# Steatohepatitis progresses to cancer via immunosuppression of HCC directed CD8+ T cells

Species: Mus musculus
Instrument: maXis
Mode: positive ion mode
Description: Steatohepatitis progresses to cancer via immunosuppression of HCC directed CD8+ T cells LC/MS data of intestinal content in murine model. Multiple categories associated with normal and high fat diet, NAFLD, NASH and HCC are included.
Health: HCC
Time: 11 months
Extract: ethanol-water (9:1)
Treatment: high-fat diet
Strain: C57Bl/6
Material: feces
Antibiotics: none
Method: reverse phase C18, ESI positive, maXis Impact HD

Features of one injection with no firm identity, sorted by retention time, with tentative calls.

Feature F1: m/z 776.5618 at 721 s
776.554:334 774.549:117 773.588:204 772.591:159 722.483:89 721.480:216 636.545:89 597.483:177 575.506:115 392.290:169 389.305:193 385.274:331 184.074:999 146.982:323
Ion formula probably C45H79NO7P+. Likely class: Glycerophospholipids. A better scan would help confirm this.
Peak formulas, by exact mass: 184.074 C5H15NO4P+; 385.274 C25H37O3+; 389.305 C25H41O3+; 392.290 C20H43NO4P+; 575.506 C40H65NO+•; 597.483 C32H70O7P+

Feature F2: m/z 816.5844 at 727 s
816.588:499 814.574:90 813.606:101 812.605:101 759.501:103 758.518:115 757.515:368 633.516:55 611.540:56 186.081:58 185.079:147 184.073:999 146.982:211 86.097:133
Ion formula probably C46H84NNaO7P+. Likely class: Glycerophospholipids.
Peak formulas, by exact mass: 86.097 C5H12N+; 146.982 C2H5NaO4P+; 611.540 C41H71O3+; 757.515 C43H75NaO7P+ (C3H9N lost); 816.588 C46H84NNaO7P+ precursor

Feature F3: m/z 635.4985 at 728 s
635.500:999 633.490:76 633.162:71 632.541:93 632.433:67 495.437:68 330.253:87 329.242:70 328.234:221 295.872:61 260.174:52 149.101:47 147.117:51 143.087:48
Ion formula probably C40H68NaO4+. A better scan would help confirm this.

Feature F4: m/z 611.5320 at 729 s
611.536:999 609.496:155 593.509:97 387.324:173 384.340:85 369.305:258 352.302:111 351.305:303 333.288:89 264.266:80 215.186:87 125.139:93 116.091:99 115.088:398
Ion formula probably C36H71N2O5+. A better scan would help confirm this. Much of the strong signal is not assigned to this ion.

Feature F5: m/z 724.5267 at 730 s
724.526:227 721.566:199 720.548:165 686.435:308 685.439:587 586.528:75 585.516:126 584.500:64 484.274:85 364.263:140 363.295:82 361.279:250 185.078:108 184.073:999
Ion formula probably C41H75NO7P+.

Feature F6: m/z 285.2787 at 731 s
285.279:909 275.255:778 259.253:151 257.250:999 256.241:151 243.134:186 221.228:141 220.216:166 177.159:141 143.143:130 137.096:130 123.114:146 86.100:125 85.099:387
The ion is C18H37O2+. Much of the strong signal is not assigned to this ion.

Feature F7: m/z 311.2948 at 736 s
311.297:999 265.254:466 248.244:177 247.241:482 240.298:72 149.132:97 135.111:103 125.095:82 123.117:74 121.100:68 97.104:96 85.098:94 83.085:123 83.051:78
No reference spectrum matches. Formula: undetermined. Mass differences fit C2H6O to 265.254. Fragments with one fitting formula: 123.117 C9H15+.

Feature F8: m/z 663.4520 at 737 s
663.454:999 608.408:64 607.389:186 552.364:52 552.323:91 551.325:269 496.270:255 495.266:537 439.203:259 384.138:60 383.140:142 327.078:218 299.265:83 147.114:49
[M+H]+ of C42H63O4P, probably Tris(2,4-di-tert-butylphenyl)phosphate, CC(C)(C)c1ccc(OP(=O)(Oc2ccc(C(C)(C)C)cc2C(C)(C)C)Oc2ccc(C(C)(C)C)cc2C(C)(C)C)c(C(C)(C)C)c1. Likely class: Organic phosphoric acids and derivatives.
Chance of each structure for C42H63O4P [M+H]+: Tris(2,4-di-tert-butylphenyl)phosphate, CC(C)(C)c1ccc(OP(=O)(Oc2ccc(C(C)(C)C)cc2C(C)(C)C)Oc2ccc(C(C)(C)C)cc2C(C)(C)C)c(C(C)(C)C)c1: 79%; something else: 21%
Peak formulas, by exact mass: 327.078 C18H16O4P+; 383.140 C22H24O4P+; 439.203 C26H32O4P+; 495.266 C30H40O4P+; 607.389 C38H56O4P+ (C4H8 lost); 663.454 C42H64O4P+ precursor

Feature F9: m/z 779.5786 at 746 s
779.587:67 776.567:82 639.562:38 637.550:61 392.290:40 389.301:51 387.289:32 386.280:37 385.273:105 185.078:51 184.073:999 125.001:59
Ion C45H81NO7P+, likely [M+H]+ of C45H80NO7P; structure open. Likely class: Glycerophospholipids. The selected precursor is its M+1 isotope peak.

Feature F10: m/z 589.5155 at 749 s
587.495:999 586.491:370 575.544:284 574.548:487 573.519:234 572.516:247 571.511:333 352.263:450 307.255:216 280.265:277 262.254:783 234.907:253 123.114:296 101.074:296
Ion formula probably C38H69O4+. A better scan would help confirm this.

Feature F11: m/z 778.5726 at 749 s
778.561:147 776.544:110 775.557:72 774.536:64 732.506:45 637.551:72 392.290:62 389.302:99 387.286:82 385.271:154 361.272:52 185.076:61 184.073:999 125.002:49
Ion formula probably C45H81NO7P+.
Peak formulas, by exact mass: 184.073 C5H15NO4P+; 361.272 C23H37O3+; 385.271 C18H42O6P+; 392.290 C20H43NO4P+

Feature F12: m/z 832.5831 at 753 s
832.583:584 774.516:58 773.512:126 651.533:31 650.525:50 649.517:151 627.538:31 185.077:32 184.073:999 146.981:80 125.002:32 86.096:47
Ion formula probably C46H84NNaO8P+. Likely class: Glycerophospholipids.
Peak formulas, by exact mass: 86.096 C5H12N+; 146.981 C2H5NaO4P+; 832.583 C46H84NNaO8P+ precursor

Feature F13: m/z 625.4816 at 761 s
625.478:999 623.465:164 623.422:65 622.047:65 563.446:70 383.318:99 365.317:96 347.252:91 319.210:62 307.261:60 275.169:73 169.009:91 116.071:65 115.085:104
Ion formula probably C38H66NaO5+. Another ion of the same compound would help confirm this.

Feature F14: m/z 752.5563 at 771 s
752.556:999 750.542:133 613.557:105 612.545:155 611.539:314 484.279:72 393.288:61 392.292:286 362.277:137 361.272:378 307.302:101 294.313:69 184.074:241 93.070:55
The ion is C43H79NO7P+. Likely class: Glycerophospholipids. A better scan would help confirm this.
Peak formulas, by exact mass: 93.070 C7H9+; 184.074 C5H15NO4P+; 392.292 C20H43NO4P+; 393.288 C23H39NO4+•; 611.539 C41H71O3+; 612.545 C37H75NO3P+; 613.557 C41H73O3+; 752.556 C43H79NO7P+ precursor

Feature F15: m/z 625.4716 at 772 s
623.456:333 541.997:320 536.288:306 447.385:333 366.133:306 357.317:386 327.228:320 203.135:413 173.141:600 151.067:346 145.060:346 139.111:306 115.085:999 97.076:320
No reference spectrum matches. Formula: undetermined. Fragments with one fitting formula: 145.060 C5H9N2O3+, 97.076 C5H9N2+.

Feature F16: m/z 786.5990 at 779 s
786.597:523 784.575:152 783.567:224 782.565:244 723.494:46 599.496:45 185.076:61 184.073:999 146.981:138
The ion is C44H85NO8P+. Likely class: Glycerophospholipids. A better scan would help confirm this.
Peak formulas, by exact mass: 184.073 C5H15NO4P+; 786.597 C44H85NO8P+ precursor

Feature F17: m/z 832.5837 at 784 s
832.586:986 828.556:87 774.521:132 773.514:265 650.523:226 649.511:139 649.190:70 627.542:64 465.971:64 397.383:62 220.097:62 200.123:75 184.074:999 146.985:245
Ion formula probably C46H84NNaO8P+. Likely class: Glycerophospholipids.
Peak formulas, by exact mass: 146.985 C4H4O4P+; 220.097 C12H14NO3+; 397.383 C29H49+; 650.523 C37H74NNaO4P+; 832.586 C46H84NNaO8P+ precursor

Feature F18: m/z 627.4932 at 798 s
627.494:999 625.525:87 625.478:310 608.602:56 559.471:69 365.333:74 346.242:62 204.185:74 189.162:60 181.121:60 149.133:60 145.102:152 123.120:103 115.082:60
Ion formula probably C38H68NaO5+. Another ion of the same compound would help confirm this.

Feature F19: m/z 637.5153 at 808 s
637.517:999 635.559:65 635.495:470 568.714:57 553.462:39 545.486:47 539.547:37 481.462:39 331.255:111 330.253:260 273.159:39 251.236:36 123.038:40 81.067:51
Ion formula probably C40H70NaO4+. Another ion of the same compound would help confirm this.

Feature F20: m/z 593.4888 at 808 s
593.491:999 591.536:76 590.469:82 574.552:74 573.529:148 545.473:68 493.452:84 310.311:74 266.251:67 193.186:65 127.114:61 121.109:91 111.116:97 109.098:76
Ion formula probably C38H66NaO3+. Another ion of the same compound would help confirm this.

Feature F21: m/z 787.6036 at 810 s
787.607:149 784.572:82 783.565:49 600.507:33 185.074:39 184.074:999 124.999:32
The ion is C44H85NO8P+. The selected precursor is its M+1 isotope peak.

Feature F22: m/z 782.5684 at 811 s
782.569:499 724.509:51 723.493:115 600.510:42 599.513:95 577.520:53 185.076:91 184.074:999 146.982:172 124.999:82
The ion is C42H82NNaO8P+. A better scan would help confirm this.
Peak formulas, by exact mass: 146.982 C2H5NaO4P+; 184.074 C5H15NO4P+; 577.520 C37H69O4+; 599.513 C34H73NaO4P+; 723.493 C39H73NaO8P+ (C3H9N lost); 782.569 C42H82NNaO8P+ precursor

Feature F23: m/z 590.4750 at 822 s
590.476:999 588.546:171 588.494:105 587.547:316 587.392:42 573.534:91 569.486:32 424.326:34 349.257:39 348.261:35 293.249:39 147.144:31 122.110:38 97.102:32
Ion formula probably C34H65NNaO5+. A better scan would help confirm this.

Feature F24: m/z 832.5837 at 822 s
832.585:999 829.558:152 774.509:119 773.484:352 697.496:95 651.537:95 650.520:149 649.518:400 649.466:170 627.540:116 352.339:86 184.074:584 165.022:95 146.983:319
Ion formula probably C46H84NNaO8P+. Another ion of the same compound would help confirm this.

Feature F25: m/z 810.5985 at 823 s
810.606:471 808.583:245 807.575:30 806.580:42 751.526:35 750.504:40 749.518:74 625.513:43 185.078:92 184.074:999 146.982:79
The ion is C46H85NO8P+. A better scan would help confirm this.

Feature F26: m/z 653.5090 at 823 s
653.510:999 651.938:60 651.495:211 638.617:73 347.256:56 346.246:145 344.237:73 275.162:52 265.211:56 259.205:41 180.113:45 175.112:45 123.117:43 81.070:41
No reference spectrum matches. Formula: undetermined. Fragments with one fitting formula: 123.117 C9H15+, 81.070 C6H9+.

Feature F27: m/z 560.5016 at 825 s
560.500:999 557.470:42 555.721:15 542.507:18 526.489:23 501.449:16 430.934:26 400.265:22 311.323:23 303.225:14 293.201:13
Ion formula probably C36H66NO3+. A better scan would help confirm this.

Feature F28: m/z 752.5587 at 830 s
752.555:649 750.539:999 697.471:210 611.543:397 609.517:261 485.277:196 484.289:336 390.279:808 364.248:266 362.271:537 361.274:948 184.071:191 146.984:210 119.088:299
Ion formula probably C43H79NO7P+.

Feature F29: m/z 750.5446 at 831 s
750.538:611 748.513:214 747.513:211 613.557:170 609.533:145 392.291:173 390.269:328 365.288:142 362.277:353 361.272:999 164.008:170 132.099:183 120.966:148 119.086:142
The ion is C43H77NO7P+. A better scan would help confirm this.
Peak formulas, by exact mass: 119.086 C9H11+; 361.272 C23H37O3+; 392.291 C20H43NO4P+; 613.557 C41H73O3+; 750.538 C43H77NO7P+ precursor
